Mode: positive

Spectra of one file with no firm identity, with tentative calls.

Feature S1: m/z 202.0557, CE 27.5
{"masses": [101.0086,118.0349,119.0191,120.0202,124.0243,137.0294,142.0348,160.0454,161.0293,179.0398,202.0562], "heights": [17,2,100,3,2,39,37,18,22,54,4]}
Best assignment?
Neutral losses: C2H2O to 160.0454, C2H4O2 to 142.0348.

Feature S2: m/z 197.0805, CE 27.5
{"masses": [73.0291,93.0703,105.0702,107.0857,125.0597,133.1011,135.1167,150.9687,151.0388,161.0959,173.9847,179.0703,179.1063,197.0805], "heights": [23,8,10,24,20,23,23,9,100,12,9,23,40,12], "assignment": ["C3H5O2+","C7H9+","C8H9+ loss of C2H4O4","C8H11+ loss of C2H2O4","C7H9O2+ loss of C3H4O2","","","","C8H7O3+ loss of C2H6O","","","C10H11O3+ loss of H2O","","precursor"]}
Which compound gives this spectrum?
Likely formula C10H12O4 ([M+H]+, ion C10H13O4+). (p = 0.86)

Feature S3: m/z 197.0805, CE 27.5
{"masses": [70.9585,73.0291,91.0545,111.9846,125.0596,132.9581,137.0595,141.0543,150.9687,151.0388,155.9737,173.9846,179.0702,197.0806], "heights": [5,22,4,5,20,8,4,4,18,100,9,17,23,13], "assignment": ["","C3H5O2+","","","C7H9O2+ loss of C3H4O2","","C8H9O2+ loss of C2H4O2","","","C8H7O3+ loss of C2H6O","","","C10H11O3+ loss of H2O","precursor"]}
Annotation?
[M+H]+ of C10H12O4; best candidate, uncertain: beta-Hydroxypropiovanillone, COc1cc(C(=O)CCO)ccc1O. Likely class: Organooxygen compounds. (p = 0.62).
Chance of each structure for C10H12O4 [M+H]+: beta-Hydroxypropiovanillone, COc1cc(C(=O)CCO)ccc1O: 62% | something else: 38%

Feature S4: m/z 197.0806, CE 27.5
{"masses": [73.0291,91.0548,110.0365,125.0598,132.9583,141.0546,149.0596,150.9689,151.0388,151.0738,155.9742,173.9848,179.0701,197.0807], "heights": [22,2,2,19,3,4,3,5,100,3,3,5,24,11], "assignment": ["C3H5O2+","","","C7H9O2+ loss of C3H4O2","","","","","C8H7O3+ loss of C2H6O","","","","C10H11O3+ loss of H2O","precursor"]}
Identity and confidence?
[M+H]+ of C10H12O4; best candidate, uncertain: beta-Hydroxypropiovanillone, COc1cc(C(=O)CCO)ccc1O. Likely class: Organooxygen compounds. (p = 0.62).
Chance of each structure for C10H12O4 [M+H]+: beta-Hydroxypropiovanillone, COc1cc(C(=O)CCO)ccc1O: 62% | something else: 38%

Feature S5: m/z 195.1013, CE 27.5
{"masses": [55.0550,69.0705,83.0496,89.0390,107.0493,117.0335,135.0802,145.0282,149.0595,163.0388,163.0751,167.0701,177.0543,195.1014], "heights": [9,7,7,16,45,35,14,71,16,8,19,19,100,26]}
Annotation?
Likely formula C11H14O3 ([M+H]+, ion C11H15O3+).

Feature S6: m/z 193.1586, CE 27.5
{"masses": [67.0549,81.0705,85.0653,93.0703,95.0860,99.0808,105.0702,107.0858,109.1014,133.1011,135.1167,137.0959,161.0596,193.1586], "heights": [20,18,19,19,20,100,23,19,47,19,28,17,19,68], "assignment": ["C5H7+","C6H9+","C5H9O+","C7H9+","C7H11+ loss of C6H10O","C6H11O+ loss of C7H10","C8H9+ loss of C5H12O","C8H11+ loss of C5H10O","C8H13+ loss of C5H8O","C10H13+ loss of C3H8O","C10H15+ loss of C3H6O","C9H13O+ loss of C4H8","","precursor"]}
Identity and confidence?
Likely formula C13H20O ([M+H]+, ion C13H21O+). (p = 0.76).
Chance of each structure for C13H20O [M+H]+: Ionone, CC(=O)C=CC1C(C)=CCCC1(C)C: 13% | pseudoionone, CC(=O)C=CC=C(C)CCC=C(C)C: 13% | Edulan II, CC1CC=C2C(C)(C)CC=CC2(C)O1: 3% | something else: 71%

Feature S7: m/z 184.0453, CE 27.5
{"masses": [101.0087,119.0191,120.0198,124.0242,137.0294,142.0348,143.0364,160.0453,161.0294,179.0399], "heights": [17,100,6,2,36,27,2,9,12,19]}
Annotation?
Likely magnesium adduct ion: MgC6H10NO4+. (p = 0.63)

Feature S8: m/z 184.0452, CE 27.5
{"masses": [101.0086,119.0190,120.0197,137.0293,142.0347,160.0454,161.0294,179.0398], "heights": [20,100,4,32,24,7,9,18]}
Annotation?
Likely magnesium adduct ion: MgC6H10NO4+. (p = 0.63)

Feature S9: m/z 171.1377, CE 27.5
{"masses": [55.0550,57.0343,67.0549,69.0706,81.0704,83.0860,97.0652,107.0857,109.1013,111.0806,127.1117,143.0853,153.1272,156.0932], "heights": [32,48,37,82,32,33,27,24,86,25,29,24,29,100], "assignment": ["C4H7+","C3H5O+","C5H7+","C5H9+","C6H9+ loss of C4H10O2","C6H11+ loss of C4H8O2","C6H9O+ loss of C4H10O","C8H11+ loss of C2H8O2","C8H13+ loss of C2H6O2","C7H11O+ loss of C3H8O","C8H15O+ loss of C2H4O","","C10H17O+ loss of H2O",""]}
Best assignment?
Likely formula C10H18O2 ([M+H]+, ion C10H19O2+). (p = 0.97)

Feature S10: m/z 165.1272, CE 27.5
{"masses": [57.0343,69.0342,71.0498,79.0548,81.0704,83.0497,85.0289,91.0547,105.0702,107.0858,119.0492,119.0856,147.0439,165.1273], "heights": [23,78,33,38,20,29,29,28,19,21,36,20,100,26], "assignment": ["C3H5O+","C4H5O+ loss of C7H12","C4H7O+ loss of C7H10","C6H7+ loss of C5H10O","C6H9+ loss of C5H8O","C5H7O+ loss of C6H10","","C7H7+ loss of C4H10O","C8H9+ loss of C3H8O","C8H11+ loss of C3H6O","","C9H11+ loss of C2H6O","","precursor"]}
What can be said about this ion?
Composition C11H17O+; not identified further. (p = 1.00)

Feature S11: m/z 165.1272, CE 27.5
{"masses": [67.0549,69.0342,81.0341,81.0705,83.0497,91.0547,95.0859,109.1014,119.0492,119.0856,123.0805,137.0959,147.0439,165.1273], "heights": [26,62,19,22,21,18,21,29,30,18,18,64,73,100], "assignment": ["C5H7+ loss of C6H10O","C4H5O+ loss of C7H12","C5H5O+ loss of C6H12","C6H9+ loss of C5H8O","C5H7O+ loss of C6H10","C7H7+ loss of C4H10O","C7H11+ loss of C4H6O","C8H13+ loss of C3H4O","","C9H11+ loss of C2H6O","C8H11O+ loss of C3H6","C9H13O+ loss of C2H4","","precursor"]}
Identity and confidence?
Composition C11H17O+; not identified further. (p = 1.00)

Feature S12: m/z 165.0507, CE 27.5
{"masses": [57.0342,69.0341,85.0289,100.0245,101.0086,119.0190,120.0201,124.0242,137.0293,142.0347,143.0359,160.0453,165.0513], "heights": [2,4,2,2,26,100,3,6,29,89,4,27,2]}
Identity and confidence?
Likely magnesium adduct ion: MgC6H9N2O2+. (p = 0.76)

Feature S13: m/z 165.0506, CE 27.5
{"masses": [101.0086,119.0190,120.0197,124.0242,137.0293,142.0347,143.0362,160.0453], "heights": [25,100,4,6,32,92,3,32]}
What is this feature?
Likely magnesium adduct ion: MgC6H9N2O2+. (p = 0.76)

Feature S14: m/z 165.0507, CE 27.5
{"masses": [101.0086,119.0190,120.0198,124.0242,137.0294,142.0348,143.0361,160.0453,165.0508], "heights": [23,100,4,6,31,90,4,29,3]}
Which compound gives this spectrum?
Likely magnesium adduct ion: MgC6H9N2O2+. (p = 0.76)

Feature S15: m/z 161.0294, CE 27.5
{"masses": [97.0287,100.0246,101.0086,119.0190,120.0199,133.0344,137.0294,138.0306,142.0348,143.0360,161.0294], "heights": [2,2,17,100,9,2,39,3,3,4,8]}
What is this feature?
Likely magnesium adduct ion: MgC4H9O5+. (p = 0.83)

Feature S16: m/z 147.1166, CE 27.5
{"masses": [55.0551,65.0392,69.0342,79.0549,83.0498,85.0290,91.0547,105.0702,117.0701,119.0493,119.0856,120.0525,123.9645,147.1166], "heights": [9,7,15,5,5,5,87,89,6,100,61,5,7,68], "assignment": ["C4H7+ loss of C7H8","C5H5+ loss of C6H10","","C6H7+ loss of C5H8","","","C7H7+ loss of C4H8","C8H9+ loss of C3H6","C9H9+ loss of C2H6","","C9H11+ loss of C2H4","","","precursor"]}
What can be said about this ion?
Composition C11H15+; not identified further. (p = 1.00)

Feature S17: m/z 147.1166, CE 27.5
{"masses": [55.0550,69.0342,79.0547,83.0496,85.0289,91.0546,105.0701,107.0493,111.0441,117.0700,119.0492,119.0856,123.9643,147.1166], "heights": [20,64,6,16,19,74,82,8,6,11,54,100,15,69], "assignment": ["C4H7+ loss of C7H8","","C6H7+ loss of C5H8","","","C7H7+ loss of C4H8","C8H9+ loss of C3H6","","","C9H9+ loss of C2H6","","C9H11+ loss of C2H4","","precursor"]}
Which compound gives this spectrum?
Best ion formula, uncertain: C11H15+. This spectrum alone may not be enough to confirm it. (p = 0.84)

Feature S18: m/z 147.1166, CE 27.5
{"masses": [55.0550,65.0393,69.0343,83.0496,85.0287,91.0547,105.0702,107.0859,117.0700,119.0493,119.0857,120.0526,145.1012,147.1168], "heights": [6,7,14,4,4,91,49,5,5,100,63,5,7,62], "assignment": ["C4H7+ loss of C7H8","C5H5+ loss of C6H10","","","","C7H7+ loss of C4H8","C8H9+ loss of C3H6","C8H11+ loss of C3H4","C9H9+ loss of C2H6","","C9H11+ loss of C2H4","","","precursor"]}
What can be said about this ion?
Composition C11H15+; not identified further. (p = 1.00)

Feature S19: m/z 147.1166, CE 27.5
{"masses": [55.0551,65.0391,69.0343,91.0547,92.0580,105.0701,107.0858,117.0700,119.0493,119.0856,120.0526,132.0933,145.1009,147.1167], "heights": [9,5,9,96,3,60,4,7,100,68,4,4,8,74], "assignment": ["C4H7+ loss of C7H8","C5H5+ loss of C6H10","","C7H7+ loss of C4H8","","C8H9+ loss of C3H6","C8H11+ loss of C3H4","C9H9+ loss of C2H6","","C9H11+ loss of C2H4","","","","precursor"]}
Identity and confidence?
Composition C11H15+; not identified further. (p = 1.00)

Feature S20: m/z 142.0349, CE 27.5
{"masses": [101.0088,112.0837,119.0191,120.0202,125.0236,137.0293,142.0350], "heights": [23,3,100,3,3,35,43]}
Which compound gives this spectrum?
Likely magnesium adduct ion: MgC4H8NO3+. (p = 0.95)

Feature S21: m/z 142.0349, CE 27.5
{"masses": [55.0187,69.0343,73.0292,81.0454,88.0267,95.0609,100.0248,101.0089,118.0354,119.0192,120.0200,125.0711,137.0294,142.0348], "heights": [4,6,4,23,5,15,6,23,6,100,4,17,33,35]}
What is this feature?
Likely magnesium adduct ion: MgC4H8NO3+. (p = 0.57)

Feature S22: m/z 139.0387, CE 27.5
{"masses": [56.9656,65.0393,67.0549,69.0342,69.0706,93.0338,93.0703,95.0495,95.0859,111.0443,112.0759,116.9858,121.0285,139.0388], "heights": [9,17,15,15,18,8,14,72,10,34,18,10,100,43], "assignment": ["","C5H5+ loss of C2H2O3","C5H7+ loss of C2O3","C4H5O+ loss of C3H2O2","","C6H5O+ loss of CH2O2","","C6H7O+ loss of CO2","","C6H7O2+ loss of CO","","","C7H5O2+ loss of H2O","precursor"]}
What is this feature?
Likely formula C7H6O3 ([M+H]+, ion C7H7O3+). (p = 0.83)

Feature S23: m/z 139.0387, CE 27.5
{"masses": [53.0392,55.0186,65.0393,67.0185,67.0549,68.9978,69.0342,83.0496,93.0339,95.0495,97.0287,111.0442,121.0285,139.0388], "heights": [2,4,8,3,6,7,2,5,7,4,2,17,2,100], "assignment": ["C4H5+ loss of C3H2O3","C3H3O+ loss of C4H4O2","C5H5+ loss of C2H2O3","C4H3O+ loss of C3H4O2","C5H7+ loss of C2O3","C3HO2+ loss of C4H6O","C4H5O+ loss of C3H2O2","C5H7O+ loss of C2O2","C6H5O+ loss of CH2O2","C6H7O+ loss of CO2","C5H5O2+ loss of C2H2O","C6H7O2+ loss of CO","C7H5O2+ loss of H2O","precursor"]}
Annotation?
Likely formula C7H6O3 ([M+H]+, ion C7H7O3+). (p = 0.86).
Chance of each structure for C7H6O3 [M+H]+: 3,6-dihydroxycyclohepta-2,4,6-trien-1-one, O=c1cc(O)ccc(O)c1: 14% | 6-methyl-4-oxopyran-2-carbaldehyde, Cc1cc(=O)cc(C=O)o1: 10% | 2-ethenyl-3-hydroxypyran-4-one, C=Cc1occc(=O)c1O: 6% | 3-ethenyl-4-hydroxypyran-2-one, C=Cc1c(O)ccoc1=O: 4% | something else: 66%

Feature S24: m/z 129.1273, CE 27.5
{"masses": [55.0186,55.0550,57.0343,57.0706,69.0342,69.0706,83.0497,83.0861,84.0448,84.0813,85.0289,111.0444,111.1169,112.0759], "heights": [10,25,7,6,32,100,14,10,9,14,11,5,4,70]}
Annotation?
Neutral losses: C2H6O to 83.0861. Low-mass fragments fit 84.0813 C5H10N+, 83.0861 C6H11+, 69.0706 C5H9+, 57.0706 C4H9+.

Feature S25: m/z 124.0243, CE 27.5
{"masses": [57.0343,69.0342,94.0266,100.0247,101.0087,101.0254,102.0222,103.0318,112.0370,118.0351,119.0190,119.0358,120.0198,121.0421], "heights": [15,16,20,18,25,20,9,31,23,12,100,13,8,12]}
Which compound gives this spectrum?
Likely magnesium adduct ion: MgC4H6NO2+. (p = 0.61)

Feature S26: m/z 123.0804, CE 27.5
{"masses": [53.0393,55.0550,67.0549,79.0548,80.0499,81.0340,81.0705,91.0546,93.0703,95.0496,95.0859,96.0448,105.0703,123.0805], "heights": [2,9,45,5,3,5,17,2,10,27,38,3,3,100], "assignment": ["C4H5+ loss of C4H6O","C4H7+ loss of C4H4O","C5H7+ loss of C3H4O","C6H7+ loss of C2H4O","","C5H5O+ loss of C3H6","C6H9+ loss of C2H2O","C7H7+ loss of CH4O","C7H9+ loss of CH2O","C6H7O+ loss of C2H4","C7H11+ loss of CO","","C8H9+ loss of H2O","precursor"]}
What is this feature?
Likely formula C8H10O ([M+H]+, ion C8H11O+). (p = 0.83).
Chance of each structure for C8H10O [M+H]+: 4-Ethylphenol, CCc1ccc(O)cc1: 6% | 2-Phenylethanol, OCCc1ccccc1: 3% | 2-Ethylphenol, CCc1ccccc1O: 3% | something else: 88%

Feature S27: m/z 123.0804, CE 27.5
{"masses": [53.0393,55.0550,67.0549,79.0548,80.0499,81.0340,81.0705,91.0546,93.0703,95.0496,95.0859,96.0448,105.0703,123.0805], "heights": [2,9,45,5,3,5,17,2,10,27,38,3,3,100], "assignment": ["C4H5+ loss of C4H6O","C4H7+ loss of C4H4O","C5H7+ loss of C3H4O","C6H7+ loss of C2H4O","","C5H5O+ loss of C3H6","C6H9+ loss of C2H2O","C7H7+ loss of CH4O","C7H9+ loss of CH2O","C6H7O+ loss of C2H4","C7H11+ loss of CO","","C8H9+ loss of H2O","precursor"]}
What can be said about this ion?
Likely formula C8H10O ([M+H]+, ion C8H11O+). (p = 0.83).
Chance of each structure for C8H10O [M+H]+: 4-Ethylphenol, CCc1ccc(O)cc1: 6% | 2-Phenylethanol, OCCc1ccccc1: 3% | 2-Ethylphenol, CCc1ccccc1O: 3% | something else: 88%

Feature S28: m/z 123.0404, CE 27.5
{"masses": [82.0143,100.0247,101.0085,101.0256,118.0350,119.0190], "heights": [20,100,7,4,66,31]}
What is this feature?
Likely magnesium adduct ion: MgC4H7N2O+. (p = 0.82)

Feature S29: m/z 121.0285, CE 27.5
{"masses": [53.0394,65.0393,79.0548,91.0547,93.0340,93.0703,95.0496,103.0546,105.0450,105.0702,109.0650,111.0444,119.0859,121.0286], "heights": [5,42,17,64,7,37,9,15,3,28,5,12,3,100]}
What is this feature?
Composition C7H5O2+; not identified further.
